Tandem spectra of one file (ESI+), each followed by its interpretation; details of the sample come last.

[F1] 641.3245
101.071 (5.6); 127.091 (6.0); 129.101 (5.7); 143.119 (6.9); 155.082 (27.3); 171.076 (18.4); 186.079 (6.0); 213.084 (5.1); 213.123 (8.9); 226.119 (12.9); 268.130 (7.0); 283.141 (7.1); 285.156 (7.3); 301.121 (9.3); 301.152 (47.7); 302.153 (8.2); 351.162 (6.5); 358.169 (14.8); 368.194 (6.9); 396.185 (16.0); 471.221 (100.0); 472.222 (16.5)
By mass alone: 171.076 C7H11N2O3+, 155.082 C7H11N2O2+, 101.071 C4H9N2O+. Eluted at 3.3 min.

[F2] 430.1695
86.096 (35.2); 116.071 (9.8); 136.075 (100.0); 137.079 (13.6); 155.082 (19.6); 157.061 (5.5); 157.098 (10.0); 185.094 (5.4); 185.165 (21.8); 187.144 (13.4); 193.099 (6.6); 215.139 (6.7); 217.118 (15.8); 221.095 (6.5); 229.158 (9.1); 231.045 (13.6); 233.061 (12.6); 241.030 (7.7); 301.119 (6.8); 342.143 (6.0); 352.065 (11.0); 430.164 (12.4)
By mass alone: 116.071 C5H10NO2+, 86.096 C5H12N+. Often a marker: 86.096 (leucine or isoleucine immonium); isomers are possible. Eluted at 3.3 min.

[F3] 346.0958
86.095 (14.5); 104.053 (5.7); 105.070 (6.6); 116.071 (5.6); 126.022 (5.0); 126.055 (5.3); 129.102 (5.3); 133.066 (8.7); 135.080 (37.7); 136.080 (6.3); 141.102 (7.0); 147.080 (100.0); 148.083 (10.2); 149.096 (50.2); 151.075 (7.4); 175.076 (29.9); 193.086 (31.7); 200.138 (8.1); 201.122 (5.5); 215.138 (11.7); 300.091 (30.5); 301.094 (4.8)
Ion formula probably C14H20NO7S+. Confidence 0.80. Eluted at 3.4 min.
Peak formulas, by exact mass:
m/z 193.086 C11H13O3+ (loss of C3H7NO4S)
m/z 175.076 C11H11O2+ (loss of C3H9NO5S)
m/z 151.075 C9H11O2+ (loss of C5H9NO5S)
m/z 149.096 C10H13O+ (loss of C4H7NO6S)
m/z 147.080 C10H11O+ (loss of C4H9NO6S)
m/z 136.080 C5H14NOS+
m/z 135.080 C9H11O+
m/z 126.055 C6H8NO2+
m/z 126.022 C2H8NO3S+
m/z 116.071 C5H10NO2+
m/z 105.070 C8H9+
m/z 104.053 C4H10NS+

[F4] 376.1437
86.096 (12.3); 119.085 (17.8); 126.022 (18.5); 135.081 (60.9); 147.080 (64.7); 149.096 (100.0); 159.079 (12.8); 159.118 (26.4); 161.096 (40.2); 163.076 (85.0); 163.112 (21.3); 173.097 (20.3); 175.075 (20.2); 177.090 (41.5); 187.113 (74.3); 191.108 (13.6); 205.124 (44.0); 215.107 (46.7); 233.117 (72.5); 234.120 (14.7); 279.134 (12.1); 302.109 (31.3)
C16H26NO7S+; most likely C16H25NO7S as [M+H]+. No structure assigned. Confidence 0.75. Eluted at 3.5 min.
Peak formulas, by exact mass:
m/z 233.117 C14H17O3+ (loss of C2H9NO4S)
m/z 215.107 C14H15O2+ (loss of C2H11NO5S)
m/z 177.090 C11H13O2+ (loss of C5H13NO5S)
m/z 175.075 C11H11O2+
m/z 173.097 C12H13O+
m/z 163.112 C11H15O+
m/z 163.076 C10H11O2+
m/z 161.096 C11H13O+
m/z 149.096 C10H13O+
m/z 147.080 C10H11O+
m/z 135.081 C9H11O+
m/z 126.022 C2H8NO3S+
m/z 119.085 C9H11+
m/z 86.096 C5H12N+

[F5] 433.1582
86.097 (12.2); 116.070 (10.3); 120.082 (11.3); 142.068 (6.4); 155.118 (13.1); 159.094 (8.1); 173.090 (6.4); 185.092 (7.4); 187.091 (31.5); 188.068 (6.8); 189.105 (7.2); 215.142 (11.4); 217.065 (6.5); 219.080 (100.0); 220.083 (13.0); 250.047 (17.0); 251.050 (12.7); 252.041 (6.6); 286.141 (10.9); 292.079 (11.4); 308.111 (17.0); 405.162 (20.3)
Precursor loses CO to 405.162. By mass alone: 155.118 C8H15N2O+, 116.070 C5H10NO2+, 86.097 C5H12N+. Eluted at 3.5 min.

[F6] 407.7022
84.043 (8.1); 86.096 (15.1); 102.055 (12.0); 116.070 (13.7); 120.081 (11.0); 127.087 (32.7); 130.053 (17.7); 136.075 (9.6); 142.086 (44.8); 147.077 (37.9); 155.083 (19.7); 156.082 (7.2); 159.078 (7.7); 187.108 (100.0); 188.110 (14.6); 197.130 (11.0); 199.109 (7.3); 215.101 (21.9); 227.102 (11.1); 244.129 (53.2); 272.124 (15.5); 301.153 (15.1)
By mass alone: 142.086 C7H12NO2+, 127.087 C6H11N2O+, 120.081 C8H10N+, 116.070 C5H10NO2+, 102.055 C4H8NO2+, 86.096 C5H12N+. Often a marker: 86.096 (leucine or isoleucine immonium); isomers are possible. Eluted at 3.6 min.

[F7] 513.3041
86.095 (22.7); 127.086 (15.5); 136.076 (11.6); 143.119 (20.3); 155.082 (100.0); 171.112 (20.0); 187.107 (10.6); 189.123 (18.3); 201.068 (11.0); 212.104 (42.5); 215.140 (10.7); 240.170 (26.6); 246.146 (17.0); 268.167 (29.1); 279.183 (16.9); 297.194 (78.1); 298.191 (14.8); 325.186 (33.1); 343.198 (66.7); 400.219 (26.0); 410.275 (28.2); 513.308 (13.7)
By mass alone: 155.082 C7H11N2O2+, 136.076 C8H10NO+. Eluted at 3.7 min.

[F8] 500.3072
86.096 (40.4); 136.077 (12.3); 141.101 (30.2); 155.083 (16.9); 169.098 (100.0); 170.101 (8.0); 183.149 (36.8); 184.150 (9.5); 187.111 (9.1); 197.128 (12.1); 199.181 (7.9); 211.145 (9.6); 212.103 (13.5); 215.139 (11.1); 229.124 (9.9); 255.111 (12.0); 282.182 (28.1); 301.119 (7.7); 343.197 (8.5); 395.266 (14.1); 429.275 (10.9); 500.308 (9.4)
C23H42N5O7+; most likely C23H41N5O7 as [M+H]+. No structure assigned. A better scan would help confirm this. Confidence 0.80. Eluted at 3.7 min.
Chance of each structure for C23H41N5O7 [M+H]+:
CCC(C)C(NC(=O)C(C)N)C(=O)NC(C(=O)N1CCCC1C(=O)NC(C(=O)O)C(C)C)C(C)O (in silico): 4%
CC(C)CC(NC(=O)C(C)N)C(=O)NC(C(=O)N1CCCC1C(=O)NC(C(=O)O)C(C)C)C(C)O (in silico): 4%
CCC(C)C(N)C(=O)NC(C)C(=O)NC(C(=O)N1CCCC1C(=O)NC(C(=O)O)C(C)C)C(C)O (in silico): 3%
other: 89%
Peak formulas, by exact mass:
m/z 500.308 C23H42N5O7+ precursor
m/z 429.275 C23H35N5O3+•
m/z 395.266 C20H35N4O4+ (loss of C3H7NO3)
m/z 343.197 C15H27N4O5+ (loss of C8H15NO2)
m/z 282.182 C14H24N3O3+
m/z 215.139 C10H19N2O3+
m/z 212.103 C9H14N3O3+
m/z 199.181 C11H23N2O+
m/z 197.128 C10H17N2O2+
m/z 187.111 C13H15O+
m/z 183.149 C10H19N2O+
m/z 169.098 C8H13N2O2+
m/z 86.096 C5H12N+

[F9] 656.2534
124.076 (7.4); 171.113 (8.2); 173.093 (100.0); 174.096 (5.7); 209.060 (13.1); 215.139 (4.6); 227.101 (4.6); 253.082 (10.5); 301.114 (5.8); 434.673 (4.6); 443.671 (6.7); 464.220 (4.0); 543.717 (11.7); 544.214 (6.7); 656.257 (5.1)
By mass alone: 124.076 C7H10NO+. Candidate ion formulas, none certain: C25H42N3O17+ 0.18. Eluted at 3.7 min.

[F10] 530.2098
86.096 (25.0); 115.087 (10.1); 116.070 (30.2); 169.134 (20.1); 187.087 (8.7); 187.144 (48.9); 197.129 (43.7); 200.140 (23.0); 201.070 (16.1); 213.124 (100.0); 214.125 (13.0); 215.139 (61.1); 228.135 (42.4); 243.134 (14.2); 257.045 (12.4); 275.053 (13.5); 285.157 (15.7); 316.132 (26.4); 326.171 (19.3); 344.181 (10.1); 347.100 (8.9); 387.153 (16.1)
By mass alone: 169.134 C9H17N2O+, 116.070 C5H10NO2+, 115.087 C5H11N2O+, 86.096 C5H12N+. Often a marker: 86.096 (leucine or isoleucine immonium); isomers are possible. Eluted at 3.7 min.

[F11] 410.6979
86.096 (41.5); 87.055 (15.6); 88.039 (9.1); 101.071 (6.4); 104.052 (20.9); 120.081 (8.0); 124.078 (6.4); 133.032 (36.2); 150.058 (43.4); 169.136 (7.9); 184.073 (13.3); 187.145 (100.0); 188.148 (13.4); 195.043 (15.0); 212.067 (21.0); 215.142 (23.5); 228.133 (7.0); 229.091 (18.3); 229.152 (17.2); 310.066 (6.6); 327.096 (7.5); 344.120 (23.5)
By mass alone: 120.081 C8H10N+, 101.071 C4H9N2O+, 88.039 C3H6NO2+, 87.055 C3H7N2O+, 86.096 C5H12N+. Eluted at 3.8 min.

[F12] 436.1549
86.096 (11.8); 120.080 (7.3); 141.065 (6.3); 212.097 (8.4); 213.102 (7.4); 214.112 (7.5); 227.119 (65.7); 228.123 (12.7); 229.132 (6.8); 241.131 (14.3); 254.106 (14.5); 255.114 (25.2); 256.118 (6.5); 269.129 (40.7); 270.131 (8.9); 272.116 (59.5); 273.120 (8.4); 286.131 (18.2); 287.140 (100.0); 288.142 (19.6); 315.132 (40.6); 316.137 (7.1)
By mass alone: 120.080 C8H10N+, 86.096 C5H12N+. Eluted at 4.0 min.

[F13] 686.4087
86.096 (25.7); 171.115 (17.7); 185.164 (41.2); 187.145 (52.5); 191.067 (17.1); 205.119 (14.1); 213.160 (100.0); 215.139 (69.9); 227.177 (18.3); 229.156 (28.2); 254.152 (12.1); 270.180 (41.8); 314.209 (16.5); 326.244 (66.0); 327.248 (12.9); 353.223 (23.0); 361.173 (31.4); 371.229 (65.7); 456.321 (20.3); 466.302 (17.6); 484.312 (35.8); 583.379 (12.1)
By mass alone: 86.096 C5H12N+. Often a marker: 86.096 (leucine or isoleucine immonium); isomers are possible. Eluted at 4.0 min.

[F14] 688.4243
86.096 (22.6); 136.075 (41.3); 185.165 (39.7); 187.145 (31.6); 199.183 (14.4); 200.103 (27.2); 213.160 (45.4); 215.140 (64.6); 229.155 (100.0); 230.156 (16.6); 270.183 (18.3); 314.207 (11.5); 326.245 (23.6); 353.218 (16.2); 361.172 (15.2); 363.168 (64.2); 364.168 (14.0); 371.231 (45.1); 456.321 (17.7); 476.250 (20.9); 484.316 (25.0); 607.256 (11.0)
C31H58N7O10+; most likely C31H57N7O10 as [M+H]+. No structure assigned. A better scan would help confirm this. Confidence 0.86. Eluted at 4.1 min.
Peak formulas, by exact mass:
m/z 484.316 C28H42N3O4+
m/z 476.250 C22H38NO10+
m/z 361.172 C14H25N4O7+
m/z 229.155 C11H21N2O3+
m/z 215.140 C10H19N2O3+
m/z 213.160 C11H21N2O2+
m/z 200.103 C8H14N3O3+
m/z 185.165 C10H21N2O+
m/z 136.075 C8H10NO+
m/z 86.096 C5H12N+

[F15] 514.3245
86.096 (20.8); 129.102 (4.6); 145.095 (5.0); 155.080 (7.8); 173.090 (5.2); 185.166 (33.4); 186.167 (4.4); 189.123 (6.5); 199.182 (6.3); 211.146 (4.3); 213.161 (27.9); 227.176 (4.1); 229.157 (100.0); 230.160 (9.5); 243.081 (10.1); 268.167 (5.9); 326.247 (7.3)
C24H44N5O7+; most likely C24H43N5O7 as [M+H]+. No structure assigned. A better scan would help confirm this. Confidence 0.87. Eluted at 4.1 min.
Peak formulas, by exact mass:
m/z 326.247 C22H32NO+ (loss of C2H12N4O6)
m/z 243.081 C18H11O+
m/z 229.157 C14H19N3+•
m/z 227.176 C12H23N2O2+
m/z 189.123 C8H17N2O3+
m/z 185.166 C10H21N2O+
m/z 129.102 C6H13N2O+
m/z 86.096 C5H12N+

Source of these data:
Source: Kyphosus vaigiensis
MS platform: maXis
Preparation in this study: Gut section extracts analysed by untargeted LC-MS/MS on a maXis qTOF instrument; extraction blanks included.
Sample metadata: treatment: Gracilaria diet; material: gut (foregut or midgut); setting: farmed
Data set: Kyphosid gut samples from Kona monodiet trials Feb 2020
